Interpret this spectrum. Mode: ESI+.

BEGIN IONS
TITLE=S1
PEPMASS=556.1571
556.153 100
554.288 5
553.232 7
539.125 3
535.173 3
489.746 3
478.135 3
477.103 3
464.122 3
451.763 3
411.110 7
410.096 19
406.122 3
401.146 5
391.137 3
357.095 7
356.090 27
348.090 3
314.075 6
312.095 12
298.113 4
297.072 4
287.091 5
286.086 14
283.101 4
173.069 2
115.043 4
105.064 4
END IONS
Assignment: Mass differences fit NH3 to 539.125, C6H10O4 to 410.096. Fragments with one fitting formula: 105.064 C3H9N2O2+. Retention time: 11.7 min.

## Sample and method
Organism: Bacteria (unidentified marine isolate)
MS platform: micrOTOF-Q II
Extract: ethyl acetate
Method: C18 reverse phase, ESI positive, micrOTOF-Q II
Insecticidal activity class: B
Medium: A1 liquid medium
Material: bacterial culture extract
Project: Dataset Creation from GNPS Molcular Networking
